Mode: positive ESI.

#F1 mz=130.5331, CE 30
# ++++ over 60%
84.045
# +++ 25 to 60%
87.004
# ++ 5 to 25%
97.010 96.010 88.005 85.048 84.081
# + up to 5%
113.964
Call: Formula: undetermined. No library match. The spectrum may be mixed. RT 663 s.

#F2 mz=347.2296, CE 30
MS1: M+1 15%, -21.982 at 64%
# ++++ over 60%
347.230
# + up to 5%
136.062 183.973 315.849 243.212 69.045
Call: By mass alone: 136.062 C5H6N5+, 69.045 C3H5N2+. Often a marker: 136.062 (protonated adenine); isomers are possible. Formula: undetermined. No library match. RT 669 s.

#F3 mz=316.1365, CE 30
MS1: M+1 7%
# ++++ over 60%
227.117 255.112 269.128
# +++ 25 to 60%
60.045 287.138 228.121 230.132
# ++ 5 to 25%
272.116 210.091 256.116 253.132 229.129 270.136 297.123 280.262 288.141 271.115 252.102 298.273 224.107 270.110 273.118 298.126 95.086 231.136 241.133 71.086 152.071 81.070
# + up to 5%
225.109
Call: C17H19N2O4+; most likely C17H18N2O4 as [M+H]+. No structure assigned. The selected precursor is its M+1 isotope peak. Estimated probability 0.89. RT 689 s.

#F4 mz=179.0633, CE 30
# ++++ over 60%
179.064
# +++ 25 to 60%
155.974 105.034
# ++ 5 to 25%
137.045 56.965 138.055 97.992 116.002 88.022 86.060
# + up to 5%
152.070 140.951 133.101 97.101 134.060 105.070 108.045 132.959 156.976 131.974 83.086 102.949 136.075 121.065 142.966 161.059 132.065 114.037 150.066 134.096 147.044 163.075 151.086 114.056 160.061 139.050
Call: By mass alone: 105.070 C8H9+. Formula: undetermined. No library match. The spectrum may be mixed. RT 692 s.

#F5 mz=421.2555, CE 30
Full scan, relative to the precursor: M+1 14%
# ++++ over 60%
421.256 [C22H38NaO6+ (precursor)]
# +++ 25 to 60%
403.246 [C22H36NaO5+ (H2O lost)]
# + up to 5%
364.106 71.086 [C5H11+] 155.010 233.154 [C15H21O2+ (C7H17NaO4 lost)] 175.824 200.854 107.980 191.200 57.071 [C4H9+] 69.881 79.902 103.031
Call: Tentative composition C22H38NaO6+. Estimated probability 0.61. RT 698 s.

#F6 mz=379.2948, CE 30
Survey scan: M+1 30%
# ++++ over 60%
344.258 [C22H34NO2+ (H2O + NH3 lost)] 361.284 72.081 [C4H10N+]
# +++ 25 to 60%
273.185 245.190 [C17H25O+ (C5H14N2O2 lost)]
# ++ 5 to 25%
290.212 [C18H28NO2+ (C4H11NO lost)] 123.117 [C9H15+] 175.075 [C11H11O2+] 147.080 [C10H11O+] 255.174 81.071 [C6H9+] 163.076 [C10H11O2+] 345.261 362.288 151.075 [C9H11O2+] 227.180 175.111 [C12H15O+] 203.106 [C13H15O2+ (C9H24N2O lost)] 109.102 [C8H13+] 67.055 [C5H7+]
# + up to 5%
194.118 [C11H16NO2+ (C11H23NO lost)] 70.066 [C4H8N+] 218.156 97.101 [C7H13+] 171.116 [C13H15+]
Call: C22H39N2O3+; most likely C22H38N2O3 as [M+H]+. No structure assigned. Estimated probability 0.89. RT 699 s.

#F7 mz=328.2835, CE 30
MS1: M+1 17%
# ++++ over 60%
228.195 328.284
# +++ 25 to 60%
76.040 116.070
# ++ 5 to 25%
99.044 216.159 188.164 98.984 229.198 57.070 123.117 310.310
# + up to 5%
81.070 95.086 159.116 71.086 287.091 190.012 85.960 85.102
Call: By mass alone: 123.117 C9H15+, 116.070 C5H10NO2+, 99.044 C5H7O2+, 76.040 C2H6NO2+, 57.070 C4H9+. Formula: undetermined. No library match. RT 707 s.

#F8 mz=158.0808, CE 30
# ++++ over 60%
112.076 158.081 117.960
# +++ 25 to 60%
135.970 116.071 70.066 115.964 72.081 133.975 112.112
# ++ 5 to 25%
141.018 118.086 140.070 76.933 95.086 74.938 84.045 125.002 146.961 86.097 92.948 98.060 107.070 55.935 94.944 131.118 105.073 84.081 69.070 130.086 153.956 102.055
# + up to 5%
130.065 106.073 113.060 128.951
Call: Ion formula C7H12NO3+; adduct and structure open. The spectrum may be mixed. RT 715 s.

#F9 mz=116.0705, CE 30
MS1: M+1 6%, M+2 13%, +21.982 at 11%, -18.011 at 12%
# ++++ over 60%
70.066 [C4H8N+ (CH2O2 lost)]
# +++ 25 to 60%
116.071 [C5H10NO2+ (precursor)]
# ++ 5 to 25%
72.045 [C3H6NO+ (C2H4O lost)]
Call: C5H10NO2+; most likely C5H9NO2 as [M+H]+. No structure assigned. Likely class: Carboxylic acids and derivatives. Estimated probability 0.87. RT 719 s.
Ranked candidates for C5H9NO2 [M+H]+: Proline, O=C(O)C1CCCN1: 45%; other: 55%

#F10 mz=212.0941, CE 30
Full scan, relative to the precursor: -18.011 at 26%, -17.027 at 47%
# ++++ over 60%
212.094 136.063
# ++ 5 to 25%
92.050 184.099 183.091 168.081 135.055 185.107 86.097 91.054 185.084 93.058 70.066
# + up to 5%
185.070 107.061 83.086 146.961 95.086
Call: Losses from the precursor: CO to 184.099. By mass alone: 107.061 C6H7N2+, 95.086 C7H11+, 92.050 C6H6N+, 91.054 C7H7+, 86.097 C5H12N+, 83.086 C6H11+, 70.066 C4H8N+. Formula: undetermined. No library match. RT 720 s.

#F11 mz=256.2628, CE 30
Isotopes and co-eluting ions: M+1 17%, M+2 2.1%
# ++++ over 60%
256.263 [C16H34NO+ (precursor)]
# ++ 5 to 25%
88.076 [C4H10NO+ (C12H24 lost)]
# + up to 5%
102.092 [C5H12NO+ (C11H22 lost)] 57.071 [C4H9+ (C12H25NO lost)] 116.107 [C6H14NO+ (C10H20 lost)] 140.068 71.086 [C5H11+ (C11H23NO lost)] 74.060 [C3H8NO+ (C13H26 lost)] 130.122 [C7H16NO+ (C9H18 lost)] 100.076 [C5H10NO+ (C11H24 lost)] 85.101 [C6H13+ (C10H21NO lost)]
Call: [M+H]+ of C16H33NO; probably Palmitamide, CCCCCCCCCCCCCCCC(N)=O or a near isomer. Likely class: Fatty Acyls. Estimated probability 0.86. RT 720 s.
Ranked candidates for C16H33NO [M+H]+: Palmitamide, CCCCCCCCCCCCCCCC(N)=O: 86%; other: 14%

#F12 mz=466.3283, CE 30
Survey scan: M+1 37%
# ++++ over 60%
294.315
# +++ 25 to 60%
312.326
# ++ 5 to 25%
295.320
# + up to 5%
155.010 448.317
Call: Ion formula C23H49NO6P+; adduct and structure open. RT 723 s.

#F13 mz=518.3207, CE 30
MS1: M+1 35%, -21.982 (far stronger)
# ++++ over 60%
146.981 [C2H5NaO4P+]
# +++ 25 to 60%
313.273 86.097 [C5H12N+]
# ++ 5 to 25%
459.247 104.107 [C5H14NO+] 361.190 314.276 184.073
# + up to 5%
417.254
Call: Tentatively the lipid LPC 16:0 (C24H50NO7P, [M+Na]+). Estimated probability 0.61. RT 728 s.

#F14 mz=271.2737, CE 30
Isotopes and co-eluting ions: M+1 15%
# ++++ over 60%
240.232 [C15H30NO+ (CH5N lost)]
# ++ 5 to 25%
271.274 [C16H35N2O+ (precursor)] 254.247 [C16H32NO+ (NH3 lost)] 241.235
# + up to 5%
225.085 203.102
Call: C16H35N2O+; most likely C16H34N2O as [M+H]+. No structure assigned. Estimated probability 0.99. RT 733 s.
Ranked candidates for C16H34N2O [M+H]+: N-[3-(methylamino)propyl]dodecanamide, CCCCCCCCCCCC(=O)NCCCNC: 30%; N-(3-aminopropyl)-N-methyldodecanamide, CCCCCCCCCCCC(=O)N(C)CCCN: 7%; other: 63%

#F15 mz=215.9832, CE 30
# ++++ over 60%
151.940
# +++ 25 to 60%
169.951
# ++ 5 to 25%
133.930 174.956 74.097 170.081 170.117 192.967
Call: Reads as inorganic or metal-containing ion. Estimated probability 0.80. RT 735 s.

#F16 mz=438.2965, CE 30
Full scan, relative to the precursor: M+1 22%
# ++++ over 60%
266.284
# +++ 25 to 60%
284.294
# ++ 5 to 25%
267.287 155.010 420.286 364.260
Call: Ion formula C21H45NO6P+; adduct and structure open. RT 740 s.

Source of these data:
Organism: Mus musculus
Instrument: Thermo Q Exactive Orbitrap
Study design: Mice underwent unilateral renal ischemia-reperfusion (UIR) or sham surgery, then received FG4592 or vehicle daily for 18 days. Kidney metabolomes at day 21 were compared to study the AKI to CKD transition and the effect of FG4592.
This injection: material: kidney; time: day 21 after surgery; strain: C57BL/6; treatment: unilateral ischemia-reperfusion (UIR); method: positive mode
Title: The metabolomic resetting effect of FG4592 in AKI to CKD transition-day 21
